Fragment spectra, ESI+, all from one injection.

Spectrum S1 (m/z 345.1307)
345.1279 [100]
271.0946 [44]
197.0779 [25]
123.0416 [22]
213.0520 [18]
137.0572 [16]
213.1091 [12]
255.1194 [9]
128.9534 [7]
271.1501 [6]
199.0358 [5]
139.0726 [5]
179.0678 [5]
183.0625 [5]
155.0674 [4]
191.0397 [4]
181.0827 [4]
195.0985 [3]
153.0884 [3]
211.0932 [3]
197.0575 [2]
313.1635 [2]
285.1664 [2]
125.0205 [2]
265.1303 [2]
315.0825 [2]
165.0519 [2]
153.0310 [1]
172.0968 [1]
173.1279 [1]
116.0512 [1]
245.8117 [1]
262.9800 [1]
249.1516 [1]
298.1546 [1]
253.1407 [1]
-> Ranked ion formulas (unconfirmed): C17H22NaO6+ (score 0.09, explains 88%). Eluted at 3.3 min.

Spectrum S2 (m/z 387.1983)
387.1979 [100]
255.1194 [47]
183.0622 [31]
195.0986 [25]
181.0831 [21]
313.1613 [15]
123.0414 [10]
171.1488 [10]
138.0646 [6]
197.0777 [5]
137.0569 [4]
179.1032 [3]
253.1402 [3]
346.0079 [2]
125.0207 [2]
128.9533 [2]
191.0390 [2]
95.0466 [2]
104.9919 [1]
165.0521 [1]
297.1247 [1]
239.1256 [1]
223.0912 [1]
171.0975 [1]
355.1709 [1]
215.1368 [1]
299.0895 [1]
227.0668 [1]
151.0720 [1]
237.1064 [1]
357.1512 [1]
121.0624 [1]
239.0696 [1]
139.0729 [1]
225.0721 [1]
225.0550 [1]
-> Likely formula C17H32O8 ([M+Na]+, ion C17H32NaO8+). (p = 0.84). Eluted at 3.3 min.
Peak formulas, by exact mass: m/z 123.0414 C5H8NaO2+ | m/z 125.0207 C4H6NaO3+ | m/z 137.0569 C6H10NaO2+ | m/z 179.1032 C9H16NaO2+ | m/z 181.0831 C8H14NaO3+ | m/z 183.0622 C7H12NaO4+ | m/z 195.0986 C9H16NaO3+ | m/z 197.0777 C8H14NaO4+ | m/z 253.1402 C12H22NaO4+ | m/z 255.1194 C11H20NaO5+ | m/z 313.1613 C14H26NaO6+ (loss of C3H6O2) | m/z 387.1979 C17H32NaO8+ precursor

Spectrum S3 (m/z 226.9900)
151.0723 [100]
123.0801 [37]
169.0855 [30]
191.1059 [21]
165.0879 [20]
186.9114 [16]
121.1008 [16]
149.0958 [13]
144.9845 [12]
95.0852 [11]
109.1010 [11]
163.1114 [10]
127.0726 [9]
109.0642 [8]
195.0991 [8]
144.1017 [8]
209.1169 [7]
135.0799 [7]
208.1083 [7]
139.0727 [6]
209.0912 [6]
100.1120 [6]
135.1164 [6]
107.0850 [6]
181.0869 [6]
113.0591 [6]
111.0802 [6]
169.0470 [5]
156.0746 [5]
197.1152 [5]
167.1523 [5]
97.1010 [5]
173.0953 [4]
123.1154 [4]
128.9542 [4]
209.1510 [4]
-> Likely inorganic or metal-containing ion. A better scan would help confirm this. (p = 0.75). Eluted at 3.4 min.

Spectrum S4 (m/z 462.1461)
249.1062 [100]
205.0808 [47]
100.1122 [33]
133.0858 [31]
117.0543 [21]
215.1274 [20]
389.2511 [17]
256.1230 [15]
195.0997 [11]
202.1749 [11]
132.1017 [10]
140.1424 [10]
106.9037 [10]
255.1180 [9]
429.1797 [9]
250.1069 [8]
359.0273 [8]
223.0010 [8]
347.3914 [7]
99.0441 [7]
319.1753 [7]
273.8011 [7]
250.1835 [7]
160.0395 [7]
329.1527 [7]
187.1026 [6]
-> By mass alone: 140.1424 C9H18N+, 133.0858 C6H13O3+, 132.1017 C6H14NO2+, 117.0543 C5H9O3+, 100.1122 C6H14N+, 99.0441 C5H7O2+. Often a marker: 133.0858 (polyethylene glycol unit); isomers are possible. Eluted at 3.6 min.

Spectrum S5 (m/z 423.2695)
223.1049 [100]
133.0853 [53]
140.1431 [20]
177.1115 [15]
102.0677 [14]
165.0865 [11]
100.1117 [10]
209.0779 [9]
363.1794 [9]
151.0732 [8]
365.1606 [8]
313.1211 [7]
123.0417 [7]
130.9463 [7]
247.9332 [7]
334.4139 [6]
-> By mass alone: 140.1431 C9H18N+, 100.1117 C6H14N+. Eluted at 3.8 min.

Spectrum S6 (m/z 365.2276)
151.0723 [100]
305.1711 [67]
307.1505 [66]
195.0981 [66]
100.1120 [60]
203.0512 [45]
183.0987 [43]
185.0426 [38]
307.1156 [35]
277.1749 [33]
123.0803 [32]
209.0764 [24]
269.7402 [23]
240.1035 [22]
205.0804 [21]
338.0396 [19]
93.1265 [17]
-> By mass alone: 123.0803 C8H11O+, 100.1120 C6H14N+. Eluted at 3.9 min.

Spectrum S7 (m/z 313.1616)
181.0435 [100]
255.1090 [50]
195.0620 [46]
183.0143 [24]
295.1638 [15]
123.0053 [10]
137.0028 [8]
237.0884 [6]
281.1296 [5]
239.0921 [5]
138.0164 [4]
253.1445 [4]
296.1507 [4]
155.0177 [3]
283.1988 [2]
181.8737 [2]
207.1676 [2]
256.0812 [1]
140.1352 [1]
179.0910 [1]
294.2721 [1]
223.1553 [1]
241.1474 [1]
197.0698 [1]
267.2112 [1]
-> Ion formula probably C14H26NaO6+. A better scan would help confirm this. Some main peaks are unassigned, so the spectrum may be mixed. Eluted at 3.9 min.

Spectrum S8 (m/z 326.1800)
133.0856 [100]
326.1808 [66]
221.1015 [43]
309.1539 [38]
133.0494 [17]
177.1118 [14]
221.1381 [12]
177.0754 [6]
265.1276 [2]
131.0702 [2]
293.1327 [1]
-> [M+NH4]+ of C13H24O8; best candidate, uncertain: 1,3,6,9,12,15,18-heptaoxacycloicosan-2-one, O=C1OCCOCCOCCOCCOCCOCCO1. (p = 0.70). Eluted at 4.0 min.
Chance of each structure for C13H24O8 [M+NH4]+: 1,3,6,9,12,15,18-heptaoxacycloicosan-2-one, O=C1OCCOCCOCCOCCOCCOCCO1 (0.70) | 1,4,7,10,13,16-hexaoxacyclooctadecane-2-carboxylic acid, O=C(O)C1COCCOCCOCCOCCOCCO1 (0.05) | something else (0.25)
Peak formulas, by exact mass: m/z 133.0494 C5H9O4+ | m/z 133.0856 C6H13O3+ | m/z 177.0754 C7H13O5+ | m/z 177.1118 C8H17O4+ | m/z 221.1015 C9H17O6+ | m/z 221.1381 C10H21O5+ | m/z 309.1539 C13H25O8+ (loss of NH3) | m/z 326.1808 C13H28NO8+ precursor

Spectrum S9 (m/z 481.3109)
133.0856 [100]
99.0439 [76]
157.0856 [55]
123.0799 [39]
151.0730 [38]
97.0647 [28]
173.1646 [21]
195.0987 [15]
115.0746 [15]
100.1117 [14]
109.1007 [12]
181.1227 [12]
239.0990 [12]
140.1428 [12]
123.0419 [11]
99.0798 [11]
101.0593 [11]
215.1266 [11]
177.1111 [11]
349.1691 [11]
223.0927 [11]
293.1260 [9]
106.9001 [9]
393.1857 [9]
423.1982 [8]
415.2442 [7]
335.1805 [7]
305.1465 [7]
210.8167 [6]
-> By mass alone: 173.1646 C9H21N2O+, 157.0856 C8H13O3+, 140.1428 C9H18N+, 109.1007 C8H13+, 100.1117 C6H14N+, 99.0439 C5H7O2+, 97.0647 C6H9O+. Eluted at 4.1 min.

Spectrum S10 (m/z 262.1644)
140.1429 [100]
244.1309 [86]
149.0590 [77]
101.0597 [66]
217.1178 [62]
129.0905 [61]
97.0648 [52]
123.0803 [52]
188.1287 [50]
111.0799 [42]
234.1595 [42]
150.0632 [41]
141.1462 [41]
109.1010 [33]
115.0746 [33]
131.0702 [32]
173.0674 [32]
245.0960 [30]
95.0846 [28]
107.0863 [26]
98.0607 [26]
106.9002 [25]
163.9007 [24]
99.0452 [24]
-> By mass alone: 140.1429 C9H18N+, 131.0702 C6H11O3+, 109.1010 C8H13+, 101.0597 C5H9O2+, 98.0607 C5H8NO+, 97.0648 C6H9O+, 95.0846 C7H11+. Eluted at 4.3 min.

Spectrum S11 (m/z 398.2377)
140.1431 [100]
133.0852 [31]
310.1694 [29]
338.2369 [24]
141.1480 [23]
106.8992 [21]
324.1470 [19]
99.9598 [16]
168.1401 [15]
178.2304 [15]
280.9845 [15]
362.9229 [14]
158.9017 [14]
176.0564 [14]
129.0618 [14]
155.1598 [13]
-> Ion formula probably C17H36NO9+. This ion alone may not settle the call. Eluted at 4.3 min.

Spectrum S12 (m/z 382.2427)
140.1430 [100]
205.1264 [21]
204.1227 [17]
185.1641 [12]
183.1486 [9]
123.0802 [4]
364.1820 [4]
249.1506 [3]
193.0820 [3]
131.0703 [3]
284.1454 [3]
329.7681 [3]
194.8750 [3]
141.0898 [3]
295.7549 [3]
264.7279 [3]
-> Ion formula probably C17H36NO8+. This ion alone may not settle the call. (p = 0.86). Eluted at 4.3 min.
Peak formulas, by exact mass: m/z 123.0802 C8H11O+ | m/z 204.1227 C9H18NO4+

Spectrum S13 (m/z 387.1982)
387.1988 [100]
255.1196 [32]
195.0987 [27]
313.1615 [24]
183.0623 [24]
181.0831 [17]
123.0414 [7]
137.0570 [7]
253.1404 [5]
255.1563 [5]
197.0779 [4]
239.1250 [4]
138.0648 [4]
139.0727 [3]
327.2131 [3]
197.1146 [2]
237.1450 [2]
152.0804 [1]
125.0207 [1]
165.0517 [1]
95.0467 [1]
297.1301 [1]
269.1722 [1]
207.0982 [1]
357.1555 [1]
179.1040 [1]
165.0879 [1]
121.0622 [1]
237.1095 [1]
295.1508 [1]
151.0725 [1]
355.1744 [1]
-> Likely formula C17H32O8 ([M+Na]+, ion C17H32NaO8+). (p = 0.86). Eluted at 4.4 min.
Peak formulas, by exact mass: m/z 123.0414 C5H8NaO2+ | m/z 125.0207 C4H6NaO3+ | m/z 137.0570 C6H10NaO2+ | m/z 139.0727 C6H12NaO2+ | m/z 181.0831 C8H14NaO3+ | m/z 183.0623 C7H12NaO4+ | m/z 195.0987 C9H16NaO3+ | m/z 197.0779 C8H14NaO4+ | m/z 197.1146 C9H18NaO3+ | m/z 237.1450 C12H22NaO3+ | m/z 239.1250 C11H20NaO4+ | m/z 253.1404 C12H22NaO4+ | m/z 255.1196 C11H20NaO5+ | m/z 255.1563 C12H24NaO4+ | m/z 313.1615 C14H26NaO6+ (loss of C3H6O2) | m/z 387.1988 C17H32NaO8+ precursor

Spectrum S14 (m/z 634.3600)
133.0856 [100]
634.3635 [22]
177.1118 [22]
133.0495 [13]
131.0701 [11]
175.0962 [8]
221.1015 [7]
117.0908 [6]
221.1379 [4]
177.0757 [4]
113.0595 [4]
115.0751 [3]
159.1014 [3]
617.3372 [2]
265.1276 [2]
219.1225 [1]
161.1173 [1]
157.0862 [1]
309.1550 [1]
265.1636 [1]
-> Likely formula C27H52O15 ([M+NH4]+, ion C27H56NO15+). (p = 0.88). Eluted at 4.4 min.
Chance of each structure for C27H52O15 [M+NH4]+: C=COCCOCCOCCOCCOCCOCCOCCOCCOCCOCCOCCOCCOC(=O)O (in silico) (0.09) | CC(=O)OCCOCCOCCOCCOCCOCCOCCOCCOCCOCCOCCOCCC(=O)O (0.03) | C=COC(=O)OCCOCCOCCOCCOCCOCCOCCOCCOCCOCCOCCOCCO (in silico) (0.03) | something else (0.85)
Peak formulas, by exact mass: m/z 117.0908 C6H13O2+ | m/z 131.0701 C6H11O3+ | m/z 133.0495 C5H9O4+ | m/z 133.0856 C6H13O3+ | m/z 175.0962 C8H15O4+ | m/z 177.1118 C8H17O4+ | m/z 221.1015 C9H17O6+ | m/z 634.3635 C27H56NO15+ precursor

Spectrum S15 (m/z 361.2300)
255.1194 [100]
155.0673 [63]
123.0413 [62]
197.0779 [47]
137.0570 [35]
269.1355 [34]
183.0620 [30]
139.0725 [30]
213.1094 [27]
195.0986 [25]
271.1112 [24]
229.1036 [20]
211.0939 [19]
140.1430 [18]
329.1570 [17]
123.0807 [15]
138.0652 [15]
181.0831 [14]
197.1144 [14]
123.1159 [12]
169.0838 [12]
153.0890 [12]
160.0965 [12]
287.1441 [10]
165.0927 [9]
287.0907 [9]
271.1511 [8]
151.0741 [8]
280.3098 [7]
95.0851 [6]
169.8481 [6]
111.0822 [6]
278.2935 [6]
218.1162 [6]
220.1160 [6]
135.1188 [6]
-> By mass alone: 160.0965 C7H14NO3+, 140.1430 C9H18N+, 138.0652 C6H8N3O+, 123.1159 C9H15+, 123.0807 C8H11O+, 95.0851 C7H11+. Eluted at 4.4 min.

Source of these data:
Sample origin: Homo sapiens
MS platform: LTQ Orbitrap Velos
Study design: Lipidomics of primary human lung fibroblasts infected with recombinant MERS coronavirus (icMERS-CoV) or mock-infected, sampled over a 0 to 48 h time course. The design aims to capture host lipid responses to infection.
Time: 48 h
Treatment: mock infection (control)
Method: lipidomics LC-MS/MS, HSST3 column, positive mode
Material: primary lung fibroblasts
Dataset: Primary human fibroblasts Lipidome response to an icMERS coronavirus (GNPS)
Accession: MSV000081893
